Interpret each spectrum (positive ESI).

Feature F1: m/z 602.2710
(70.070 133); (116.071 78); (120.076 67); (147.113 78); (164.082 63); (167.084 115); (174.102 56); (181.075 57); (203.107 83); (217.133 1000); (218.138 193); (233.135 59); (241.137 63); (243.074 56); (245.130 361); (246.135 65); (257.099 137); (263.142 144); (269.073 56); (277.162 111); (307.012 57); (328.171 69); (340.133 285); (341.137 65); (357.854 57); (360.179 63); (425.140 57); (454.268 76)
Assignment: Likely formula C29H39N5O7S ([M+H]+, ion C29H40N5O7S+). A better scan would help confirm this. Eluted at 177 s.
Structure candidates for C29H39N5O7S [M+H]+, most likely first: CSCCC(NC(=O)C1CCC(=O)N1)C(=O)N1CCCC1C(=O)NC(Cc1ccccc1)C(=O)N1CCCC1C(=O)O (in silico): 16%; other: 84%
Fragment ions: 217.133 = C13H17N2O+; 203.107 = C13H15O2+; 174.102 = C10H12N3+; 164.082 = C8H10N3O+; 147.113 = C6H15N2O2+; 120.076 = C3H10N3O2+; 116.071 = C5H10NO2+

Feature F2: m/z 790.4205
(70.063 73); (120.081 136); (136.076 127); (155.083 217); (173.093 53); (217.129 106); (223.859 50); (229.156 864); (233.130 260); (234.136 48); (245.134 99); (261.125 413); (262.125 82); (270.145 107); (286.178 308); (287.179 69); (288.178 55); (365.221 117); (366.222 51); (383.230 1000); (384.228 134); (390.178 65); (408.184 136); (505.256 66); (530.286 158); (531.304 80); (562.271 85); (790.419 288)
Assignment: Tentatively CCC(C)C(NC(=O)C1CCCN1C(=O)CNC(=O)C1CCCN1C(=O)C(Cc1ccccc1)NC(=O)C1CCCN1C(=O)C(N)Cc1ccc(O)cc1)C(=O)O or a related isomer (C41H55N7O9, [M+H]+). Eluted at 179 s.
Structure candidates for C41H55N7O9 [M+H]+, most likely first: CCC(C)C(NC(=O)C1CCCN1C(=O)CNC(=O)C1CCCN1C(=O)C(Cc1ccccc1)NC(=O)C1CCCN1C(=O)C(N)Cc1ccc(O)cc1)C(=O)O: 67%; other: 33%
Fragment ions: 790.419 = C41H56N7O9+ (precursor); 217.129 = C8H17N4O3+; 173.093 = C7H13N2O3+; 155.083 = C7H11N2O2+; 136.076 = C8H10NO+; 120.081 = C8H10N+

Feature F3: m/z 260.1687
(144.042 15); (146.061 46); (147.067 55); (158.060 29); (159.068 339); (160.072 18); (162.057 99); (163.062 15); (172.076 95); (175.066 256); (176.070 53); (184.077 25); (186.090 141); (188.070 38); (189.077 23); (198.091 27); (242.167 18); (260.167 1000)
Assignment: Probably not a sample metabolite as such: calcium adduct ion, CaC15H26N+. Eluted at 210 s.

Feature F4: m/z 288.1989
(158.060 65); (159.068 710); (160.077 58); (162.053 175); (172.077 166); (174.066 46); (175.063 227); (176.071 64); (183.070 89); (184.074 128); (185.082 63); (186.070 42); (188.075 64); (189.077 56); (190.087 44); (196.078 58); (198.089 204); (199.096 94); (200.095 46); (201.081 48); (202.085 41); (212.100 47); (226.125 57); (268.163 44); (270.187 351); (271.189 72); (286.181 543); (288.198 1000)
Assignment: Tentative composition C18H26NO2+. Eluted at 231 s.
Fragment ions: 288.198 = C18H26NO2+ (precursor); 270.187 = C18H24NO+ loss of H2O; 202.085 = C12H12NO2+ loss of C6H14; 190.087 = C11H12NO2+ loss of C7H14; 176.071 = C10H10NO2+; 172.077 = C11H10NO+; 160.077 = C10H10NO+; 158.060 = C10H8NO+

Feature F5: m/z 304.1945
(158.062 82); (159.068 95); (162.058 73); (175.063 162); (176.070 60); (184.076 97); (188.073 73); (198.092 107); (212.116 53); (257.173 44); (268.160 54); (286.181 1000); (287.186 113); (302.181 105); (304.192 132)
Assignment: Tentative composition C18H26NO3+. Eluted at 240 s.
Fragment ions: 304.192 = C18H26NO3+ (precursor); 286.181 = C18H24NO2+ loss of H2O; 176.070 = C10H10NO2+

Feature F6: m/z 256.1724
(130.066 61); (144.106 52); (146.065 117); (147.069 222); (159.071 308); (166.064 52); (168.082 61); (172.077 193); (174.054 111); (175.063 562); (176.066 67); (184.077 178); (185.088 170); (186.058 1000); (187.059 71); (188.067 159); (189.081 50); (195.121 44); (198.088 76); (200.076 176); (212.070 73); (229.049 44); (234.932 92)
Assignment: The ion is C17H22NO+. Some main peaks are unassigned, so the spectrum may be mixed. Eluted at 255 s.

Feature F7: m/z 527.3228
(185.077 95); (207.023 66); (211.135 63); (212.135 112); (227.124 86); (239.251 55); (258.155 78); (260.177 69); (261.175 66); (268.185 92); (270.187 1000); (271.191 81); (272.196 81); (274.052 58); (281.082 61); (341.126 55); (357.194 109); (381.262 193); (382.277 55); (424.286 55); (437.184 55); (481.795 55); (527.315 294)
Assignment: Tentative composition C26H48NaO9+. A better scan would help confirm this. Some main peaks are unassigned, so the spectrum may be mixed. Eluted at 255 s.

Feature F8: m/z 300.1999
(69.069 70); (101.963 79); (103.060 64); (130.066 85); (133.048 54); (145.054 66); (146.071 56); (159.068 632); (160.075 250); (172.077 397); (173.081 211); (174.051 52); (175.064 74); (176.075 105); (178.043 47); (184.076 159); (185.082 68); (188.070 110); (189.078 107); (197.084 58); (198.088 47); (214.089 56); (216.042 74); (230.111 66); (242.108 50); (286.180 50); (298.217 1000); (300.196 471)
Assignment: Probably not a sample metabolite as such: calcium adduct ion, CaC18H30N+. Eluted at 262 s.

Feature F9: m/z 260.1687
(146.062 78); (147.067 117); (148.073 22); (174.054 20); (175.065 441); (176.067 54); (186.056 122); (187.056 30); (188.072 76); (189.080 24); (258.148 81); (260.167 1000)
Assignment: Likely formula C16H21NO2 ([M+H]+, ion C16H22NO2+). Eluted at 263 s.

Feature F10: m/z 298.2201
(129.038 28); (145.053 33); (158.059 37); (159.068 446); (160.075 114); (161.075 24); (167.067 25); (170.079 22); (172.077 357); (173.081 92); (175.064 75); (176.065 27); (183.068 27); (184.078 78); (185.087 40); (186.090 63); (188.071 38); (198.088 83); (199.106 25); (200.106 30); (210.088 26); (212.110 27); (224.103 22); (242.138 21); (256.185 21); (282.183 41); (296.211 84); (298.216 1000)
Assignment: Tentatively CCCCCCCCC=CCc1cc(=O)c2ccccc2[nH]1 or a related isomer (C20H27NO, [M+H]+). Class: Quinolines and derivatives. Eluted at 269 s.
Structure candidates for C20H27NO [M+H]+, most likely first: CCCCCCCCC=CCc1cc(=O)c2ccccc2[nH]1: 50%; 2-[(E)-dec-1-enyl]-1-methylquinolin-4-one, CCCCCCCCC=Cc1cc(=O)c2ccccc2n1C: 6%; 2-octyl-1-prop-1-enylquinolin-4-one, CC=Cn1c(CCCCCCCC)cc(=O)c2ccccc21: 4%; other: 40%
Fragment ions: 298.216 = C20H28NO+ (precursor); 282.183 = C19H24NO+ loss of CH4; 200.106 = C13H14NO+ loss of C7H14; 186.090 = C12H12NO+; 172.077 = C11H10NO+; 160.075 = C10H10NO+; 158.059 = C10H8NO+

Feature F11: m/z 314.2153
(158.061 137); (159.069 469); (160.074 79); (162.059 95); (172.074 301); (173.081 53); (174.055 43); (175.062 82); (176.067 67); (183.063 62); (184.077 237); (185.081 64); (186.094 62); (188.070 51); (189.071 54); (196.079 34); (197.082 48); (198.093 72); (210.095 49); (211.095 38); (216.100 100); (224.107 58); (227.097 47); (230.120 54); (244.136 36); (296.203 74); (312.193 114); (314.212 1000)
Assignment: Likely formula C20H27NO2 ([M+H]+, ion C20H28NO2+). Eluted at 276 s.
Fragment ions: 314.212 = C20H28NO2+ (precursor); 296.203 = C20H26NO+ loss of H2O; 244.136 = C15H18NO2+ loss of C5H10; 230.120 = C14H16NO2+ loss of C6H12; 216.100 = C13H14NO2+ loss of C7H14; 198.093 = C13H12NO+; 188.070 = C11H10NO2+; 184.077 = C12H10NO+; 174.055 = C10H8NO2+; 172.074 = C11H10NO+; 158.061 = C10H8NO+

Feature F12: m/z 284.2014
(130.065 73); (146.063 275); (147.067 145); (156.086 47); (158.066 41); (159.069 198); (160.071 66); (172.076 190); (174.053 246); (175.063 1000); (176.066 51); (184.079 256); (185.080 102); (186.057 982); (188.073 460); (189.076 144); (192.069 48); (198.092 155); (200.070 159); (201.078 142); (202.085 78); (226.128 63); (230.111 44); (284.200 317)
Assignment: Probably not a sample metabolite as such: calcium adduct ion, CaC13H30N3O+. Eluted at 278 s.

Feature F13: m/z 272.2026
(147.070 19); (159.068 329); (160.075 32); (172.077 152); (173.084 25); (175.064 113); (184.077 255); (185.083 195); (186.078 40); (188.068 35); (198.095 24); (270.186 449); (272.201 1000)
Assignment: [M+H]+ of C18H25NO; best candidate, uncertain: 2-Nonylquinolin-4(1h)-One, CCCCCCCCCc1cc(=O)c2ccccc2[nH]1. Eluted at 280 s.

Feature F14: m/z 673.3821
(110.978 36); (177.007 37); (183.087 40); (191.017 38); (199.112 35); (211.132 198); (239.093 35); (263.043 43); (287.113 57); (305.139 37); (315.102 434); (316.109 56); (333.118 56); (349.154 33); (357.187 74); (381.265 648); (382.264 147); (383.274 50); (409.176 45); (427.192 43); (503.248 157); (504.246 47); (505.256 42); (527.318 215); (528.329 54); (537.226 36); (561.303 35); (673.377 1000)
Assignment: Tentatively Rha-Rha-C10-C10, CCCCCCCC(CC(=O)O)OC(=O)CC(CCCCCCC)OC1OC(C)C(O)C(O)C1OC1OC(C)C(O)C(O)C1O or a related isomer (C32H58O13, [M+Na]+). Class: Fatty Acyls. Eluted at 282 s.
Structure candidates for C32H58O13 [M+Na]+, most likely first: Rha-Rha-C10-C10, CCCCCCCC(CC(=O)O)OC(=O)CC(CCCCCCC)OC1OC(C)C(O)C(O)C1OC1OC(C)C(O)C(O)C1O: 63%; CCCCCCCC(CC(=O)O)OC(=O)CC(CCCCCCC)OC1OC(C)C(O)C(OC2OC(C)C(O)C(O)C2O)C1O: 6%; CCCCCCCC(CC(=O)O)OC(=O)CC(CCCCCCC)OC1(OC2OC(C)C(O)C(O)C2O)COC(C)C(O)C1O: 5%; CCCCCC(C)C(CC(=O)O)OC(=O)CC(OC1OC(C)C(O)C(O)C1OC1OC(C)C(O)C(O)C1O)C(C)CCCCC: 4%; other: 22%
Fragment ions: 673.377 = C32H58NaO13+ (precursor); 527.318 = C26H48NaO9+; 505.256 = C22H42NaO11+; 427.192 = C19H32NaO9+; 383.274 = C20H40NaO5+; 263.043 = C9H11O9+; 239.093 = C12H15O5+; 199.112 = C14H15O+; 183.087 = C6H15O6+

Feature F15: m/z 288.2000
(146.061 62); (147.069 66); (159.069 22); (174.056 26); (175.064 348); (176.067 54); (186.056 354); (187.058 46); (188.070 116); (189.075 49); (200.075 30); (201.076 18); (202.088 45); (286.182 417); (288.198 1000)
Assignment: Probably not a sample metabolite as such: calcium adduct ion, CaC17H30N+. Eluted at 294 s.

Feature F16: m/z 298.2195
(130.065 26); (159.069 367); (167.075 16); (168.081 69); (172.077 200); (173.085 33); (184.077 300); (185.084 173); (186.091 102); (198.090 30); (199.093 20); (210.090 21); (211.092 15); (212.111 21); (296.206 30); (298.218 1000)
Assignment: Tentatively CCCCCCCCC=CCc1cc(=O)c2ccccc2[nH]1 or a related isomer (C20H27NO, [M+H]+). Class: Quinolines and derivatives. A better scan would help confirm this. Eluted at 297 s.
Structure candidates for C20H27NO [M+H]+, most likely first: CCCCCCCCC=CCc1cc(=O)c2ccccc2[nH]1: 47%; 2-[(E)-dec-1-enyl]-1-methylquinolin-4-one, CCCCCCCCC=Cc1cc(=O)c2ccccc2n1C: 5%; 2-octyl-1-prop-1-enylquinolin-4-one, CC=Cn1c(CCCCCCCC)cc(=O)c2ccccc21: 4%; other: 44%
Fragment ions: 298.218 = C20H28NO+ (precursor); 198.090 = C13H12NO+; 186.091 = C12H12NO+; 184.077 = C12H10NO+; 172.077 = C11H10NO+; 168.081 = C12H10N+; 130.065 = C9H8N+

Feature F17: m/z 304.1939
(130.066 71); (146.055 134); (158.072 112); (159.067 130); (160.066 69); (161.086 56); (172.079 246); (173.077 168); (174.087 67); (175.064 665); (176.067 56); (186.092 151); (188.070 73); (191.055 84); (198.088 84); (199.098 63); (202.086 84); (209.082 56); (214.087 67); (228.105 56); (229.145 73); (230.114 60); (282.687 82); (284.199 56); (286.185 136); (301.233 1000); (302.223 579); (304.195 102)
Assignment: The ion is C18H26NO3+. A better scan would help confirm this. Some main peaks are unassigned, so the spectrum may be mixed. Eluted at 299 s.

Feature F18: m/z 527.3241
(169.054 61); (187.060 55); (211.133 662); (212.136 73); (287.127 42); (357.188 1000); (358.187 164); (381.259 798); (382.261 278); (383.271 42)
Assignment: Likely Rha-C10-C10, CCCCCCCC(CC(=O)O)OC(=O)CC(CCCCCCC)OC1OC(C)C(O)C(O)C1O or a close isomer (C26H48O9, [M+Na]+). Class: Fatty Acyls. Eluted at 305 s.
Structure candidates for C26H48O9 [M+Na]+, most likely first: Rha-C10-C10, CCCCCCCC(CC(=O)O)OC(=O)CC(CCCCCCC)OC1OC(C)C(O)C(O)C1O: 79%; other: 21%
Fragment ions: 381.259 = C20H38NaO5+

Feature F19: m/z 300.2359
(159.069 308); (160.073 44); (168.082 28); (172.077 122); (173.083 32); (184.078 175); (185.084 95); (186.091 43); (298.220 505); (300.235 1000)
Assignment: The ion is C20H30NO+. Eluted at 311 s.

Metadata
Sample origin: Pseudomonas aeruginosa
MS platform: microTOF LC
Preparation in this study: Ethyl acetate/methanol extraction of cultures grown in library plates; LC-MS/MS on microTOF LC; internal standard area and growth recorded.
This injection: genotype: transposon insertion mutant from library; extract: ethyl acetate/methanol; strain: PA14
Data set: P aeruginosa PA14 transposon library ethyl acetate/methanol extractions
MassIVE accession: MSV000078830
